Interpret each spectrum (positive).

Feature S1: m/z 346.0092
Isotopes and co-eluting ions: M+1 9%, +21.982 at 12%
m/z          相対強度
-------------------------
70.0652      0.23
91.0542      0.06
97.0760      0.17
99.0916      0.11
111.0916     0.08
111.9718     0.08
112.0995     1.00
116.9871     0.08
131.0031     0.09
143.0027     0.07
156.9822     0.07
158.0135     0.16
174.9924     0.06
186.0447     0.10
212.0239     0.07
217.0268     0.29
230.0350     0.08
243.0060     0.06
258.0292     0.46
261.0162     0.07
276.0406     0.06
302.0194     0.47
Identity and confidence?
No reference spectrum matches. No confident formula. Mass differences fit CO2 to 302.0194. Fragments with one fitting formula: 111.0916 C6H11N2+, 99.0916 C5H11N2+, 97.0760 C5H9N2+, 91.0542 C7H7+, 70.0652 C4H8N+. Commonly read as 70.0652 (proline immonium), though other structures fit. RT 10.1 min. Energy setting: 35.

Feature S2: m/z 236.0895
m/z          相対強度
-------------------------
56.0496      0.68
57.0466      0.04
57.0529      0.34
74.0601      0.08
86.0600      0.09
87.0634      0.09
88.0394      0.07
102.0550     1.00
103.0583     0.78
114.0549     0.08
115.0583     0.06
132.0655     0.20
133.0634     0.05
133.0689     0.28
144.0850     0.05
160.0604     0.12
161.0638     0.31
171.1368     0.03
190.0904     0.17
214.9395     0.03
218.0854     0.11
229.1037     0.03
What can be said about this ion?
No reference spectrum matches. No confident formula. Fragments with one fitting formula: 160.0604 C6H10NO4+, 132.0655 C5H10NO3+, 114.0549 C5H8NO2+, 102.0550 C4H8NO2+, 88.0394 C3H6NO2+, 86.0600 C4H8NO+, 74.0601 C3H8NO+, 56.0496 C3H6N+. The spectrum may be mixed. RT 10.3 min. Energy setting: 35.

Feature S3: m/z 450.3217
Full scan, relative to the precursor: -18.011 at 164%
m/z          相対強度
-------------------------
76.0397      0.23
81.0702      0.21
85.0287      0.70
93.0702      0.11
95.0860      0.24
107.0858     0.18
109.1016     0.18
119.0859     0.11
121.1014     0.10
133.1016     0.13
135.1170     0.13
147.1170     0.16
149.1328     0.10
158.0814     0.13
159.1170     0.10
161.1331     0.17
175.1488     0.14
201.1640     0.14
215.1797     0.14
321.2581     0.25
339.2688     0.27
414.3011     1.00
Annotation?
Tentatively Glycohyodeoxycholic acid, CC(CCC(=O)NCC(=O)O)C1CCC2C3CC(O)C4CC(O)CCC4(C)C3CCC12C or a related isomer (C26H43NO5, [M+H]+). Likely class: Steroids and steroid derivatives. RT 10.4 min. Energy setting: 35.
Peak assignments: m/z 76.0397 C2H6NO2+ | m/z 81.0702 C6H9+ | m/z 85.0287 C4H5O2+ | m/z 93.0702 C7H9+ | m/z 95.0860 C7H11+ | m/z 107.0858 C8H11+ | m/z 109.1016 C8H13+ | m/z 119.0859 C9H11+ | m/z 121.1014 C9H13+ | m/z 133.1016 C10H13+ | m/z 135.1170 C10H15+ | m/z 147.1170 C11H15+ | m/z 149.1328 C11H17+ | m/z 158.0814 C7H12NO3+ | m/z 159.1170 C12H15+ | m/z 161.1331 C12H17+ | m/z 175.1488 C13H19+ | m/z 201.1640 C15H21+ | m/z 215.1797 C16H23+ | m/z 321.2581 C24H33+ | m/z 339.2688 C24H35O+ | m/z 414.3011 C26H40NO3+ (2 H2O lost)

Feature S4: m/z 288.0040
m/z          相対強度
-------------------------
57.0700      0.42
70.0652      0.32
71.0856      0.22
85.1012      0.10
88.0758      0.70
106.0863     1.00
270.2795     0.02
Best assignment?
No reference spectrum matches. Ranked ion formulas (unconfirmed): C6H12NO8P2+, score 0.09. Fragments with one fitting formula: 85.1012 C6H13+, 71.0856 C5H11+, 70.0652 C4H8N+, 57.0700 C4H9+. Commonly read as 70.0652 (proline immonium), though other structures fit. The spectrum may be mixed. RT 10.1 min. Energy setting: 35.

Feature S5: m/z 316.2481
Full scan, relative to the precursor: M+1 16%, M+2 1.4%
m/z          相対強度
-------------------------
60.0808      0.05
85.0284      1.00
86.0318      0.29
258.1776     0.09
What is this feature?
The ion is C17H34NO4+. This scan alone may not settle the call. RT 10.1 min. Energy setting: 35.
Peak assignments: m/z 60.0808 C3H10N+ | m/z 85.0284 C4H5O2+

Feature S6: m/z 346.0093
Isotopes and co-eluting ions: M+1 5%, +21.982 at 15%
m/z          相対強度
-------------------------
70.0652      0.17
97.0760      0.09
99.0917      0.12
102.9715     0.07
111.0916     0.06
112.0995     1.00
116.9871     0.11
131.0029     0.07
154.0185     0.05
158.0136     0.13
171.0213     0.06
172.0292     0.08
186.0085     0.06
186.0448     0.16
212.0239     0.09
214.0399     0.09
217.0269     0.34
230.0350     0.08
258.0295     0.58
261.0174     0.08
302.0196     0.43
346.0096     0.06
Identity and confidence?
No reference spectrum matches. No confident formula. Mass differences fit CO2 to 302.0196. Fragments with one fitting formula: 111.0916 C6H11N2+, 99.0917 C5H11N2+, 97.0760 C5H9N2+, 70.0652 C4H8N+. Commonly read as 70.0652 (proline immonium), though other structures fit. RT 10.2 min. Energy setting: 35.

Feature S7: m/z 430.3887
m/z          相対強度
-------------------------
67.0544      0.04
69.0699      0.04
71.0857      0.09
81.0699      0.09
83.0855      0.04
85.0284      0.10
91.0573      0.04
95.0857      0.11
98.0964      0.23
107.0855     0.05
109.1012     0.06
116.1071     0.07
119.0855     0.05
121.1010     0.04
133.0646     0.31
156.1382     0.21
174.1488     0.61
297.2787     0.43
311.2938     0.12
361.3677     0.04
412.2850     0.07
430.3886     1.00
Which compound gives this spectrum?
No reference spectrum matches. Ranked ion formulas (unconfirmed): C25H52NO4+, score 0.83. Assuming C25H52NO4+: main product ions: 311.2938 C20H39O2+, 297.2787 C19H37O2+, 174.1488 C9H20NO2+, 156.1382 C9H18NO+, 133.0646 C9H9O+, 121.1010 C9H13+, 119.0855 C9H11+, 109.1012 C8H13+, 107.0855 C8H11+, 95.0857 C7H11+, 85.0284 C4H5O2+, 83.0855 C6H11+, 81.0699 C6H9+, 71.0857 C5H11+, 69.0699 C5H9+, 67.0544 C5H7+. RT 10.4 min. Energy setting: 35.

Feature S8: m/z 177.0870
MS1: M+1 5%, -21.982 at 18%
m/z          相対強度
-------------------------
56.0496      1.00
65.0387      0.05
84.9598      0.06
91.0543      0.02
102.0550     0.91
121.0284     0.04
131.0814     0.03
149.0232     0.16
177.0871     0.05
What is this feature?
Likely Ethylenediaminediacetic acid, O=C(O)CNCCNCC(=O)O (C6H12N2O4, [M+H]+). Likely class: Carboxylic acids and derivatives. RT 10.1 min. Energy setting: 35.
Peak assignments: m/z 56.0496 C3H6N+ | m/z 65.0387 C5H5+ | m/z 102.0550 C4H8NO2+ (piece *CCNCC(=O)O) | m/z 177.0871 C6H13N2O4+ precursor
Possible structures for C6H12N2O4 [M+H]+ (probability): Ethylenediaminediacetic acid, O=C(O)CNCCNCC(=O)O (80%) | other (20%)

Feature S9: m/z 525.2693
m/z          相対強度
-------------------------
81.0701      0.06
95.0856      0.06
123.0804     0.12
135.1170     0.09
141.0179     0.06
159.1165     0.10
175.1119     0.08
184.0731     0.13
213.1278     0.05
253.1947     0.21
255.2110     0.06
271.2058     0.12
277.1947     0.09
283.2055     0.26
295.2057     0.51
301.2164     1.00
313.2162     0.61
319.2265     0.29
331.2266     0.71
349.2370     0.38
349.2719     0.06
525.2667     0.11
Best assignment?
C27H41O10+; most likely C27H40O10 as [M+H]+. No structure assigned. RT 10.3 min. Energy setting: 35.
Peak assignments: m/z 81.0701 C6H9+ | m/z 95.0856 C7H11+ | m/z 123.0804 C8H11O+ | m/z 135.1170 C10H15+ | m/z 141.0179 C6H5O4+ | m/z 159.1165 C12H15+ | m/z 175.1119 C12H15O+ | m/z 184.0731 C9H12O4+• | m/z 213.1278 C15H17O+ | m/z 253.1947 C19H25+ | m/z 255.2110 C19H27+ | m/z 271.2058 C19H27O+ | m/z 277.1947 C21H25+ | m/z 283.2055 C20H27O+ | m/z 295.2057 C21H27O+ | m/z 301.2164 C20H29O2+ | m/z 313.2162 C21H29O2+ | m/z 319.2265 C20H31O3+ | m/z 331.2266 C21H31O3+ | m/z 349.2370 C21H33O4+ | m/z 525.2667 C27H41O10+ precursor
Possible structures for C27H40O10 [M+H]+ (probability): CC12CC(=O)C3C(CCC4CC(O)CCC43C)C1CCC2C(=O)COC1OC(C(=O)O)C(O)C(O)C1O (8%) | CC12CC(=O)C3C(CCC4CC(OC5OC(C(=O)O)C(O)C(O)C5O)CCC43C)C1CCC2C(=O)CO (7%) | CC12CCC(=O)CC1CCC1C2CCC2(C)C1CCC2(O)C(=O)COC1OC(C(=O)O)C(O)C(O)C1O (in silico) (3%) | other (82%)

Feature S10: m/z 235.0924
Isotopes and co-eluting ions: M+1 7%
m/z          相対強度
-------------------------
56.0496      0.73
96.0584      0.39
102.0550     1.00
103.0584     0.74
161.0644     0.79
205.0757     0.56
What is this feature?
The ion is C8H15N2O6+. This scan alone may not settle the call. RT 10.1 min. Energy setting: 35.

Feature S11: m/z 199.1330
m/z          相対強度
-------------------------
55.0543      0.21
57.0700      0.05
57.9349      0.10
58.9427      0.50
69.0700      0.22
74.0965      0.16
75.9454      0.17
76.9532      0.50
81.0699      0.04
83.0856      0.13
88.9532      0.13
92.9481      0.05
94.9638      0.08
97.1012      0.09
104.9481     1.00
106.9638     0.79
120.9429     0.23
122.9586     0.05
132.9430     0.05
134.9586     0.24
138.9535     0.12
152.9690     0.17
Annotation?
Ion formula probably C11H19O3+. This spectrum alone may not be enough to confirm it. Much of the strong signal is not assigned to this ion. The spectrum may be mixed. RT 10.4 min. Energy setting: 35.

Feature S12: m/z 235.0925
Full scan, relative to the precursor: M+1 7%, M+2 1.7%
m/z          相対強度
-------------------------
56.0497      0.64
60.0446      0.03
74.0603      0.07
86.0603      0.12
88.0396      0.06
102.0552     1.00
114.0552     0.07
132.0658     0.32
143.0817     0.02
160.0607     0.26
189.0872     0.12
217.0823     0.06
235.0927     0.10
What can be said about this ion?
Likely Ethylenediaminetriacetic acid, O=C(O)CNCCN(CC(=O)O)CC(=O)O (C8H14N2O6, [M+H]+). Likely class: Carboxylic acids and derivatives. RT 10.2 min. Energy setting: 35.
Peak assignments: m/z 56.0497 C3H6N+ | m/z 74.0603 C3H8NO+ | m/z 86.0603 C4H8NO+ | m/z 88.0396 C3H6NO2+ | m/z 102.0552 C4H8NO2+ (piece *CCNCC(=O)O) | m/z 114.0552 C5H8NO2+ | m/z 132.0658 C5H10NO3+ | m/z 160.0607 C6H10NO4+ (piece *CCN(CC(=O)O)CC(=O)O) | m/z 189.0872 C7H13N2O4+ (CH2O2 lost) | m/z 217.0823 C8H13N2O5+ (H2O lost) | m/z 235.0927 C8H15N2O6+ precursor
Possible structures for C8H14N2O6 [M+H]+ (probability): Ethylenediaminetriacetic acid, O=C(O)CNCCN(CC(=O)O)CC(=O)O (71%) | other (29%)

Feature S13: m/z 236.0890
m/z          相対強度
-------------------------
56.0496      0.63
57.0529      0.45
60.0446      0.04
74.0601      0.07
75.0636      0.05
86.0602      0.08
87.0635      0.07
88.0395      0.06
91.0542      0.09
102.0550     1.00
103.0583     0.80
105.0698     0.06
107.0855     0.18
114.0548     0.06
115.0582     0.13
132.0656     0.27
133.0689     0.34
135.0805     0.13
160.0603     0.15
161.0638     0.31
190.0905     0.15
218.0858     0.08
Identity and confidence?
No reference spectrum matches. No confident formula. Fragments with one fitting formula: 160.0603 C6H10NO4+, 135.0805 C9H11O+, 132.0656 C5H10NO3+, 114.0548 C5H8NO2+, 107.0855 C8H11+, 105.0698 C8H9+, 102.0550 C4H8NO2+, 91.0542 C7H7+, 88.0395 C3H6NO2+, 86.0602 C4H8NO+, 74.0601 C3H8NO+, 56.0496 C3H6N+. The spectrum may be mixed. RT 10.4 min. Energy setting: 35.

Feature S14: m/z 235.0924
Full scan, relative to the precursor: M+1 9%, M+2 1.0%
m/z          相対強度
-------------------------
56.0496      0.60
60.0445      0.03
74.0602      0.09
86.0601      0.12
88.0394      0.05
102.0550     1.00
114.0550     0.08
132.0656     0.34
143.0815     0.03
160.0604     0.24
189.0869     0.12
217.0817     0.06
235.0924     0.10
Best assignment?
Likely Ethylenediaminetriacetic acid, O=C(O)CNCCN(CC(=O)O)CC(=O)O (C8H14N2O6, [M+H]+). Likely class: Carboxylic acids and derivatives. RT 10.1 min. Energy setting: 35.
Peak assignments: m/z 56.0496 C3H6N+ | m/z 74.0602 C3H8NO+ | m/z 86.0601 C4H8NO+ | m/z 88.0394 C3H6NO2+ | m/z 102.0550 C4H8NO2+ (piece *CCNCC(=O)O) | m/z 114.0550 C5H8NO2+ | m/z 132.0656 C5H10NO3+ | m/z 160.0604 C6H10NO4+ (piece *CCN(CC(=O)O)CC(=O)O) | m/z 189.0869 C7H13N2O4+ (CH2O2 lost) | m/z 217.0817 C8H13N2O5+ (H2O lost) | m/z 235.0924 C8H15N2O6+ precursor
Possible structures for C8H14N2O6 [M+H]+ (probability): Ethylenediaminetriacetic acid, O=C(O)CNCCN(CC(=O)O)CC(=O)O (71%) | other (29%)

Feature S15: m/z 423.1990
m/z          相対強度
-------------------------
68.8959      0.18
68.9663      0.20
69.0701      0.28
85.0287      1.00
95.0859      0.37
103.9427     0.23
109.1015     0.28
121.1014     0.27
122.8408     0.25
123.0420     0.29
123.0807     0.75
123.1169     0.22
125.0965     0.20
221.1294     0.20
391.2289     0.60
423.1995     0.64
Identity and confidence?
Ion formula probably C20H32NaO8+. The spectrum may be mixed. RT 10.4 min. Energy setting: 35.
Peak assignments: m/z 69.0701 C5H9+ | m/z 85.0287 C4H5O2+ | m/z 95.0859 C7H11+ | m/z 109.1015 C8H13+ | m/z 121.1014 C9H13+ | m/z 123.0420 C5H8NaO2+ | m/z 123.0807 C8H11O+ | m/z 123.1169 C9H15+ | m/z 125.0965 C8H13O+ | m/z 423.1995 C20H32NaO8+ precursor

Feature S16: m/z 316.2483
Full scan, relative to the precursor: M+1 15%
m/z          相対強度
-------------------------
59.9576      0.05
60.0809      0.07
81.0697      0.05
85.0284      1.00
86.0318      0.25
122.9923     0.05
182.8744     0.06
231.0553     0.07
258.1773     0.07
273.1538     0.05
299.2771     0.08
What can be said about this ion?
The ion is C17H34NO4+. This scan alone may not settle the call. RT 10.2 min. Energy setting: 35.
Peak assignments: m/z 60.0809 C3H10N+ | m/z 81.0697 C6H9+ | m/z 85.0284 C4H5O2+

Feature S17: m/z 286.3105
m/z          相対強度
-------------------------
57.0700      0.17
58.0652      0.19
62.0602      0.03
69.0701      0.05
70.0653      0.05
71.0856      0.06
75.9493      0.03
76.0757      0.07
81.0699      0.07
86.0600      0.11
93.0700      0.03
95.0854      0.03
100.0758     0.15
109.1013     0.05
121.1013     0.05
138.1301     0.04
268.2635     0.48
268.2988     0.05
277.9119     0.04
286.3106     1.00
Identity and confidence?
Ion formula probably C18H40NO+. This spectrum alone may not be enough to confirm it. The spectrum may be mixed. RT 10.3 min. Energy setting: 35.

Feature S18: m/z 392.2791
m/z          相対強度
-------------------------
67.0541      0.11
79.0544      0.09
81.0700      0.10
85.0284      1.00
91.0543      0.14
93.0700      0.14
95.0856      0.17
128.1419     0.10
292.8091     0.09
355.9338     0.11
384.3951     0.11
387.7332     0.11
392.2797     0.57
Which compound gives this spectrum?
Ion formula probably C23H38NO4+. RT 10.2 min. Energy setting: 35.
Peak assignments: m/z 67.0541 C5H7+ | m/z 79.0544 C6H7+ | m/z 81.0700 C6H9+ | m/z 85.0284 C4H5O2+ | m/z 91.0543 C7H7+ | m/z 93.0700 C7H9+ | m/z 95.0856 C7H11+ | m/z 392.2797 C23H38NO4+ precursor

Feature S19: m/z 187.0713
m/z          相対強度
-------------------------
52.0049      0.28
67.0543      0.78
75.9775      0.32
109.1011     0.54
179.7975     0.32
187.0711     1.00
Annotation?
The ion is C7H11N2O4+. This scan alone may not settle the call. The spectrum may be mixed. RT 10.1 min. Energy setting: 35.

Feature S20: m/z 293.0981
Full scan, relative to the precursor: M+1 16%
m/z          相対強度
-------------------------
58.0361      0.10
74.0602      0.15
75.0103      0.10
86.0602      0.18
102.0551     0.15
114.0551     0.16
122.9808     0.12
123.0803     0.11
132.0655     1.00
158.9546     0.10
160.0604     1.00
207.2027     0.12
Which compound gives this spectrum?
Likely EDTA, O=C(O)CN(CCN(CC(=O)O)CC(=O)O)CC(=O)O (C10H16N2O8, [M+H]+). Likely class: Carboxylic acids and derivatives. RT 10.1 min. Energy setting: 35.
Peak assignments: m/z 74.0602 C3H8NO+ | m/z 86.0602 C4H8NO+ | m/z 102.0551 C4H8NO2+ | m/z 114.0551 C5H8NO2+ | m/z 123.0803 C8H11O+ | m/z 132.0655 C5H10NO3+ | m/z 160.0604 C6H10NO4+ (piece *CCN(CC(=O)O)CC(=O)O)
Possible structures for C10H16N2O8 [M+H]+ (probability): EDTA, O=C(O)CN(CCN(CC(=O)O)CC(=O)O)CC(=O)O (70%) | other (30%)

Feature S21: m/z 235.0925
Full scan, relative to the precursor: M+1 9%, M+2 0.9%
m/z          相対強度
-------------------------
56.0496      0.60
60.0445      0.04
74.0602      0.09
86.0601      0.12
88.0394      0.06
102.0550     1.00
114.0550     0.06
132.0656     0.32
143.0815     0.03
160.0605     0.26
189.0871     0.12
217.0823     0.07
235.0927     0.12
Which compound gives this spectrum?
Likely Ethylenediaminetriacetic acid, O=C(O)CNCCN(CC(=O)O)CC(=O)O (C8H14N2O6, [M+H]+). Likely class: Carboxylic acids and derivatives. RT 10.2 min. Energy setting: 35.
Peak assignments: m/z 56.0496 C3H6N+ | m/z 74.0602 C3H8NO+ | m/z 86.0601 C4H8NO+ | m/z 88.0394 C3H6NO2+ | m/z 102.0550 C4H8NO2+ (piece *CCNCC(=O)O) | m/z 114.0550 C5H8NO2+ | m/z 132.0656 C5H10NO3+ | m/z 160.0605 C6H10NO4+ (piece *CCN(CC(=O)O)CC(=O)O) | m/z 189.0871 C7H13N2O4+ (CH2O2 lost) | m/z 217.0823 C8H13N2O5+ (H2O lost) | m/z 235.0927 C8H15N2O6+ precursor
Possible structures for C8H14N2O6 [M+H]+ (probability): Ethylenediaminetriacetic acid, O=C(O)CNCCN(CC(=O)O)CC(=O)O (71%) | other (29%)

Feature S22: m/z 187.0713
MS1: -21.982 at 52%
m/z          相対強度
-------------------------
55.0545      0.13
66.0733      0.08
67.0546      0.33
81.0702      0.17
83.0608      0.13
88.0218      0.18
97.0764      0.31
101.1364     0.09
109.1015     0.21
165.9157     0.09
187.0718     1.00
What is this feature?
Ion formula probably C7H11N2O4+. RT 10.1 min. Energy setting: 35.
Peak assignments: m/z 55.0545 C4H7+ | m/z 67.0546 C5H7+ | m/z 81.0702 C6H9+ | m/z 83.0608 C4H7N2+ | m/z 97.0764 C5H9N2+ (C2H2O4 lost) | m/z 187.0718 C7H11N2O4+ precursor

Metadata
MS platform: Thermo Orbitrap ID-X tribrid
This injection: run type: pooled QC; chromatography: Reversed phase; Thermo Accucore C18 (100 2.1mm, 2.6um); material: Blood (plasma)
Study: Metabolomics of COVID patients
